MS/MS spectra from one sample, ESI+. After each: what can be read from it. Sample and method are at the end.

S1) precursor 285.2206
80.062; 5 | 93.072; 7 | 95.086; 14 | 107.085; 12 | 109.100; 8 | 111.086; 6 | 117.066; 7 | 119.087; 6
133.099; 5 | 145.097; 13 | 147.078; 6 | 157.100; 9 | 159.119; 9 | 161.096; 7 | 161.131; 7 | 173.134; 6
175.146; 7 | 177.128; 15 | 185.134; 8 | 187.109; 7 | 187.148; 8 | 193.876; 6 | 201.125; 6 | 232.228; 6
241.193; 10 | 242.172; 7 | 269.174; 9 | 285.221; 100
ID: Ion formula probably C20H29O+. Retention 7.9 min.

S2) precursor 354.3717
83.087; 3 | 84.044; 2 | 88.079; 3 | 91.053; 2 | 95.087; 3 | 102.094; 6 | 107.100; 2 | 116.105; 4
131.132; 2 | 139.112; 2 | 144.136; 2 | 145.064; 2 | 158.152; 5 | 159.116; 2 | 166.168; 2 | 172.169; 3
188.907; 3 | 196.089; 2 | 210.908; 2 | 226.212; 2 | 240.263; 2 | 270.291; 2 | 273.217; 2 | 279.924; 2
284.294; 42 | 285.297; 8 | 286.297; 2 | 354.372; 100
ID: C23H48NO+; most likely C23H47NO as [M+H]+. No structure assigned. Likely class: Fatty Acyls. Retention 9.8 min.
Structure candidates for C23H47NO [M+H]+, most likely first: amylamine-C18:0, CCCCCCCCCCCCCCCCCC(=O)NCCCCC (0.14); N-(3-methylbutyl)octadecanamide, CCCCCCCCCCCCCCCCCC(=O)NCCC(C)C (0.10); none of these (0.76)
Peak formulas, by exact mass: 354.372 = precursor; 284.294 = C18H38NO+ (C5H10 lost); 172.169 = C10H22NO+ (C13H26 lost); 158.152 = C9H20NO+ (C14H28 lost); 139.112 = C9H15O+; 95.087 = C7H11+; 83.087 = C6H11+

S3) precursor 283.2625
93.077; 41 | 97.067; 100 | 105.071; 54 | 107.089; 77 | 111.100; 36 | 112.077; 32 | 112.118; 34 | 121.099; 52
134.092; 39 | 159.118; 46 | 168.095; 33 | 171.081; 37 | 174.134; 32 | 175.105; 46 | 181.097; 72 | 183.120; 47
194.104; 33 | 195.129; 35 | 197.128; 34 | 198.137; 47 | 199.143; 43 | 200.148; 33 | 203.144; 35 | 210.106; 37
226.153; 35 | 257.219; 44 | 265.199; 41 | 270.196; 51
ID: Ion formula probably C18H35O2+. Some main peaks are unassigned, so the spectrum may be mixed. Retention 8.0 min.

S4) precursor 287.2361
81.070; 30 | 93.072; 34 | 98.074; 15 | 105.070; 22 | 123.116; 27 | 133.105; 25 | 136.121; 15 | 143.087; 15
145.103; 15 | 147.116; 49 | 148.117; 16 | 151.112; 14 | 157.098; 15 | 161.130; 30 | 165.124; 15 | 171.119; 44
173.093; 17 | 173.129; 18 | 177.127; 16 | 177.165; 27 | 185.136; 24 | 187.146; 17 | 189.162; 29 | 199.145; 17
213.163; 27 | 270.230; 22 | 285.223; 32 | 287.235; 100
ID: Composition C20H31O+; not identified further. Retention 8.1 min.

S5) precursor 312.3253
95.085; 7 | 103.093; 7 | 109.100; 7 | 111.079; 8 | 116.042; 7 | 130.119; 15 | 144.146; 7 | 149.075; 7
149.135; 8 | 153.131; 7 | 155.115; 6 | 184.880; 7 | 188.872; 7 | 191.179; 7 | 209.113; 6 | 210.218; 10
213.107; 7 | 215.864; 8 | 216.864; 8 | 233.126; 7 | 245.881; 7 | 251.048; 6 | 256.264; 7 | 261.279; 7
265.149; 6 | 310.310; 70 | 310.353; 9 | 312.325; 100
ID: Precursor loses C4H8 to 256.264. Formula candidates: C20H42NO+ 0.20. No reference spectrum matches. Retention 9.2 min.

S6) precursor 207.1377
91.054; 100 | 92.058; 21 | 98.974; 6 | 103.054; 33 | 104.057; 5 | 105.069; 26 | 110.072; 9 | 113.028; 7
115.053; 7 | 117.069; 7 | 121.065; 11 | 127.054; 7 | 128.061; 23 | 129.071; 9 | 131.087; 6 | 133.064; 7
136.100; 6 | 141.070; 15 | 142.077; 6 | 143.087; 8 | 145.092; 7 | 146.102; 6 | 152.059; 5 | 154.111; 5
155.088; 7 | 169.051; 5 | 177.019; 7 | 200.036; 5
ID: C13H19O2+; most likely C13H18O2 as [M+H]+. No structure assigned. Retention 5.3 min.
Peak formulas, by exact mass: 143.087 = C11H11+ (C2H8O2 lost); 141.070 = C11H9+ (C2H10O2 lost); 133.064 = C9H9O+ (C4H10O lost); 131.087 = C10H11+ (C3H8O2 lost); 129.071 = C10H9+ (C3H10O2 lost); 127.054 = C10H7+ (C3H12O2 lost); 121.065 = C8H9O+ (C5H10O lost); 117.069 = C9H9+ (C4H10O2 lost); 105.069 = C8H9+ (C5H10O2 lost); 103.054 = C8H7+ (C5H12O2 lost); 91.054 = C7H7+ (C6H12O2 lost)

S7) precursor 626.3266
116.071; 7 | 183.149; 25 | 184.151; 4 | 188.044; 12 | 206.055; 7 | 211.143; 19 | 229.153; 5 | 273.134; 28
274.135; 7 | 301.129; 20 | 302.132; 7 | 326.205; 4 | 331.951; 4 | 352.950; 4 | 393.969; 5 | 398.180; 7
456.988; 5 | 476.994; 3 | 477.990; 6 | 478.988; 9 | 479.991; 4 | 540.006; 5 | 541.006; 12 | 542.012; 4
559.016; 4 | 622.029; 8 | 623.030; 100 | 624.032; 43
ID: C31H44N7O7+; most likely C31H43N7O7 as [M+H]+. No structure assigned. Some main peaks are unassigned, so the spectrum may be mixed. Retention 5.0 min.

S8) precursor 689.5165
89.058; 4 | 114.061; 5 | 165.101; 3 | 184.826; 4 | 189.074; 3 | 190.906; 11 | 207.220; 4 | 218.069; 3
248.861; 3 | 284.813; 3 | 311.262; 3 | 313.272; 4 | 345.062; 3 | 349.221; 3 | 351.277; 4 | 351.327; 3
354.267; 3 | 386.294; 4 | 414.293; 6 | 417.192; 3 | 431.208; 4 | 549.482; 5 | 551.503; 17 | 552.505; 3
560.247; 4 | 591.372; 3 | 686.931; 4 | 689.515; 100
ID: Ion formula probably C38H74O8P+. A better scan would help confirm this. Retention 9.5 min.

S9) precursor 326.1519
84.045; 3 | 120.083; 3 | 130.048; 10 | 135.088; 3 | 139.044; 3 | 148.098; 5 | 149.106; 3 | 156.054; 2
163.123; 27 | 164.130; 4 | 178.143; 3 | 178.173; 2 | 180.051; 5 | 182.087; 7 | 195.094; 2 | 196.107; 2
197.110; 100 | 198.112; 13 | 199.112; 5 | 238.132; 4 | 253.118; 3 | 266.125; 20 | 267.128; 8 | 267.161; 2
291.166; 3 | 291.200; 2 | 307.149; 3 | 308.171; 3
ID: Ion formula probably C15H24N3O3S+. Retention 4.9 min.
Peak formulas, by exact mass: 238.132 = C15H16N3+ (H8O3S lost); 197.110 = C10H17N2S+ (C5H7NO3 lost); 163.123 = C10H15N2+ (C5H9NO3S lost); 148.098 = C6H14NO3+ (C9H10N2S lost)

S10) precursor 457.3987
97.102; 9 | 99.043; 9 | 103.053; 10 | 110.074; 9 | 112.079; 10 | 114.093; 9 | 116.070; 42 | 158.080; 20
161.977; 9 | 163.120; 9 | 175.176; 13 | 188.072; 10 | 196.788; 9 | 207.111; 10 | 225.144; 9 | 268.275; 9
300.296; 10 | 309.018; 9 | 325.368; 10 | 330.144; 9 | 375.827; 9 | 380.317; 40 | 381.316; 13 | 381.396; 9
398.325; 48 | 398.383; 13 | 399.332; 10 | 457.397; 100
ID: Precursor loses C3H9N to 398.325. Low-mass fragments fit 116.070 C5H10NO2+, 114.093 C6H12NO+, 97.102 C7H13+. Formula candidates: C26H53N2O4+ 0.08. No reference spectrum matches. Retention 6.5 min.

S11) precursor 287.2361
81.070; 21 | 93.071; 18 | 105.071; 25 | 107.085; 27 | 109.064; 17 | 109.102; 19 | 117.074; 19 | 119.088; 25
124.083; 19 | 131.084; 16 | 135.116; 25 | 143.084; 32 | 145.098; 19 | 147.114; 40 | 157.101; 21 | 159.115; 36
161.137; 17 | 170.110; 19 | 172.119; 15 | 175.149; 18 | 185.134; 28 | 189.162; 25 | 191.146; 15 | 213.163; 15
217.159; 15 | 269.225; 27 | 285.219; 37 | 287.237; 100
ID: Composition C20H31O+; not identified further. Retention 8.1 min.
Peak formulas, by exact mass: 287.237 = precursor; 269.225 = C20H29+ (H2O lost); 217.159 = C15H21O+ (C5H10 lost); 213.163 = C16H21+ (C4H10O lost); 189.162 = C14H21+ (C6H10O lost); 185.134 = C14H17+ (C6H14O lost); 175.149 = C13H19+ (C7H12O lost); 157.101 = C12H13+ (C8H18O lost); 143.084 = C11H11+ (C9H20O lost); 135.116 = C10H15+ (C10H16O lost); 131.084 = C10H11+ (C10H20O lost); 119.088 = C9H11+ (C11H20O lost); 109.102 = C8H13+ (C12H18O lost); 109.064 = C7H9O+ (C13H22 lost); 107.085 = C8H11+ (C12H20O lost); 105.071 = C8H9+ (C12H22O lost); 93.071 = C7H9+ (C13H22O lost); 81.070 = C6H9+

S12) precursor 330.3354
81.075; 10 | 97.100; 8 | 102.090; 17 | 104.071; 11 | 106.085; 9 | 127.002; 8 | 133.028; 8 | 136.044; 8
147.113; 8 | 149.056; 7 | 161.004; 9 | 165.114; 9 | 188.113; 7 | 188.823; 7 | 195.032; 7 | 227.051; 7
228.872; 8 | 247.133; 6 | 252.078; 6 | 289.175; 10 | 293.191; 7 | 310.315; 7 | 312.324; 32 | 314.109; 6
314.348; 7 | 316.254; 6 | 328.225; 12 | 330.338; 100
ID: Ion formula probably C20H44NO2+. A better scan would help confirm this. Retention 6.7 min.

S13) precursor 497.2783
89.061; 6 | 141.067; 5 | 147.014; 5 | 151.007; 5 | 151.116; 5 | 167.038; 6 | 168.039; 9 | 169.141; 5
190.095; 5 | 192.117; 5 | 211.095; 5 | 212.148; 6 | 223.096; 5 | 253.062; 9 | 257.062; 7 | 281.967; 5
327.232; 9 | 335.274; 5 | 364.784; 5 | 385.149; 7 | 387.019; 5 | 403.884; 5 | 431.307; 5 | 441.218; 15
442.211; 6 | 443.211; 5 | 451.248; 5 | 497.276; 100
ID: Composition C28H43NaO4P+; not identified further. Another ion of the same compound would help confirm this. Retention 8.1 min.

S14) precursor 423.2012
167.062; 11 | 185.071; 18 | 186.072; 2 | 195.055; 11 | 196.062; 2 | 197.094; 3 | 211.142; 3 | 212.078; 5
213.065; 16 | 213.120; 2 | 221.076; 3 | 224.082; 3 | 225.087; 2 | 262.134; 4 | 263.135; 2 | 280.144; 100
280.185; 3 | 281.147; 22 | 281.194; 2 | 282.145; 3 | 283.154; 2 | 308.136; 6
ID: [M+H]+ of C23H26N4O4; a weak lead is CC(C)CC(NC(=O)c1cc2c(cn1)[nH]c1ccccc12)C(=O)N1CCCC1C(=O)O or something close to it. Likely class: Carboxylic acids and derivatives. Retention 5.8 min.
Structure candidates for C23H26N4O4 [M+H]+, most likely first: CC(C)CC(NC(=O)c1cc2c(cn1)[nH]c1ccccc12)C(=O)N1CCCC1C(=O)O (0.65); CCC(C)C(NC(=O)c1cc2c(cn1)[nH]c1ccccc12)C(=O)N1CCCC1C(=O)O (0.06); none of these (0.29)
Peak formulas, by exact mass: 308.136 = C18H18N3O2+ (C5H9NO2 lost); 280.144 = C17H18N3O+ (C6H9NO3 lost); 213.065 = C12H9N2O2+; 195.055 = C12H7N2O+; 185.071 = C11H9N2O+; 167.062 = C11H7N2+

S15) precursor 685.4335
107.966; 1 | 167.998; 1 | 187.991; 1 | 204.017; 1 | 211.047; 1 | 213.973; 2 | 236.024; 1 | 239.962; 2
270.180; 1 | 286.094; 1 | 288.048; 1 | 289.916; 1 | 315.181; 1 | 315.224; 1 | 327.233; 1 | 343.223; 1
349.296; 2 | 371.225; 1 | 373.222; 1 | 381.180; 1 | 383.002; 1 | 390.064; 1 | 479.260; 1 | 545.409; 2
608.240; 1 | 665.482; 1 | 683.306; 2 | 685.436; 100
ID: Ion formula probably C42H63NaO4P+. Another ion of the same compound would help confirm this. Retention 11.5 min.

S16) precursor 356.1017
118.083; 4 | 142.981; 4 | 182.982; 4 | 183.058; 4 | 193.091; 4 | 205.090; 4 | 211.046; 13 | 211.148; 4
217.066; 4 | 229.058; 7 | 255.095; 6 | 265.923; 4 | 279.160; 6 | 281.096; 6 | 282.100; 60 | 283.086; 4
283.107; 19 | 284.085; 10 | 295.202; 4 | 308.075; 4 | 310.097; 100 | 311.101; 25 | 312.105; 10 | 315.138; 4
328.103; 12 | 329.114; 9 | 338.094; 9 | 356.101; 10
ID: [M+H]+ of C21H13N3O3; a weak lead is Pityriacitrin B, O=C(O)c1cc2c([nH]c3ccccc32)c(C(=O)c2c[nH]c3ccccc23)n1 or something close to it. Retention 5.9 min.
Structure candidates for C21H13N3O3 [M+H]+, most likely first: Pityriacitrin B, O=C(O)c1cc2c([nH]c3ccccc32)c(C(=O)c2c[nH]c3ccccc23)n1 (0.43); O=C(O)c1cc2c([nH]c3ccccc32)c(=O)c(-c2c[nH]c3ccccc23)n1 (0.10); none of these (0.47)
Peak formulas, by exact mass: 356.101 = precursor; 338.094 = C21H12N3O2+ (H2O lost); 310.097 = C20H12N3O+ (CH2O2 lost); 284.085 = C18H10N3O+ (C3H4O2 lost); 283.086 = C19H11N2O+ (C2H3NO2 lost); 217.066 = C16H9O+ (C5H5N3O2 lost)

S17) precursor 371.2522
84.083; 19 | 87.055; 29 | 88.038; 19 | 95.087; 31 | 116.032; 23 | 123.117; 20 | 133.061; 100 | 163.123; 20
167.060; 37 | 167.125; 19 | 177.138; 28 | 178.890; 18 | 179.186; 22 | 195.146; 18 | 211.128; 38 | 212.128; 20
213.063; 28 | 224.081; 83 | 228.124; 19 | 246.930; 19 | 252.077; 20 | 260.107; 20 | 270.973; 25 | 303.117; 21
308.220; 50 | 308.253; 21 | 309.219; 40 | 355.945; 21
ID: Low-mass fragments fit 95.087 C7H11+, 88.038 C3H6NO2+, 87.055 C3H7N2O+. Formula: undetermined. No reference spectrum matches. Retention 5.0 min.

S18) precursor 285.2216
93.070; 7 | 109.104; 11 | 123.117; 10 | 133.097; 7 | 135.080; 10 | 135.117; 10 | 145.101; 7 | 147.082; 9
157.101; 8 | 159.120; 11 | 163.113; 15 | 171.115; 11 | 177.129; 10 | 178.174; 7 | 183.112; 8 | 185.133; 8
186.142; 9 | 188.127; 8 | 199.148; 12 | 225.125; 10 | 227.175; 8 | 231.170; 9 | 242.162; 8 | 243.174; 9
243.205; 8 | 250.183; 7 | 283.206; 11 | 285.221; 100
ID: Ion formula probably C20H29O+. Retention 7.9 min.
Peak formulas, by exact mass: 285.221 = precursor; 243.174 = C17H23O+ (C3H6 lost); 199.148 = C15H19+ (C5H10O lost); 185.133 = C14H17+ (C6H12O lost); 177.129 = C12H17O+ (C8H12 lost); 171.115 = C13H15+ (C7H14O lost); 163.113 = C11H15O+ (C9H14 lost); 157.101 = C12H13+ (C8H16O lost); 147.082 = C10H11O+ (C10H18 lost); 145.101 = C11H13+ (C9H16O lost); 135.117 = C10H15+ (C10H14O lost); 135.080 = C9H11O+ (C11H18 lost); 123.117 = C9H15+ (C11H14O lost); 93.070 = C7H9+ (C13H20O lost)

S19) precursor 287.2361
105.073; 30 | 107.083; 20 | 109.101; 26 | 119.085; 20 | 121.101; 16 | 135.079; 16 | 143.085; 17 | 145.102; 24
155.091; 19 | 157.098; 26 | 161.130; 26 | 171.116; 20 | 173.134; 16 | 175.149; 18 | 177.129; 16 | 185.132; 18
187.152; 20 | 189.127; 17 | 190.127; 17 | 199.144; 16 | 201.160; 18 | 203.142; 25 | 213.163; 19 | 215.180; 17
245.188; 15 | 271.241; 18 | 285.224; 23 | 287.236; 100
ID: Composition C20H31O+; not identified further. Retention 8.6 min.
Peak formulas, by exact mass: 287.236 = precursor; 245.188 = C17H25O+ (C3H6 lost); 215.180 = C16H23+ (C4H8O lost); 213.163 = C16H21+ (C4H10O lost); 203.142 = C14H19O+ (C6H12 lost); 189.127 = C13H17O+ (C7H14 lost); 185.132 = C14H17+ (C6H14O lost); 177.129 = C12H17O+ (C8H14 lost); 175.149 = C13H19+ (C7H12O lost); 173.134 = C13H17+ (C7H14O lost); 171.116 = C13H15+ (C7H16O lost); 145.102 = C11H13+ (C9H18O lost); 143.085 = C11H11+ (C9H20O lost); 135.079 = C9H11O+ (C11H20 lost); 121.101 = C9H13+ (C11H18O lost); 119.085 = C9H11+ (C11H20O lost); 109.101 = C8H13+ (C12H18O lost)

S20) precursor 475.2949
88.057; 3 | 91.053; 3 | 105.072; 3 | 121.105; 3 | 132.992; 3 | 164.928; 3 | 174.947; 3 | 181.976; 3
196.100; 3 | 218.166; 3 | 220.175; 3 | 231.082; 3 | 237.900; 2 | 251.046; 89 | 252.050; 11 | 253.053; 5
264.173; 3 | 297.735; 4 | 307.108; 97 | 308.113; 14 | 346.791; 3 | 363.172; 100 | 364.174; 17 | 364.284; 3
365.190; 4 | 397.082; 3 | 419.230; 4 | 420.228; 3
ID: Tentatively bis(2,4-ditert-butylphenyl) hydrogen phosphate, CC(C)(C)c1ccc(OP(=O)(O)Oc2ccc(C(C)(C)C)cc2C(C)(C)C)c(C(C)(C)C)c1 (C28H43O4P, [M+H]+). Likely class: Organic phosphoric acids and derivatives. Retention 8.1 min.
Structure candidates for C28H43O4P [M+H]+, most likely first: bis(2,4-ditert-butylphenyl) hydrogen phosphate, CC(C)(C)c1ccc(OP(=O)(O)Oc2ccc(C(C)(C)C)cc2C(C)(C)C)c(C(C)(C)C)c1 (0.55); none of these (0.45)
Peak formulas, by exact mass: 363.172 = C20H28O4P+ (C8H16 lost); 307.108 = C16H20O4P+ (C12H24 lost); 251.046 = C12H12O4P+

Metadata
Source given for the study: environmental samples
Mass spectrometer: maXis
Preparation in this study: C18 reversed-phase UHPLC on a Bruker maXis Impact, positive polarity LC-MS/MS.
Material: bacterial isolate
Setting: cave
Title: Cave Bacteria Metabolic Profiling
Keywords: Cave Bacteria
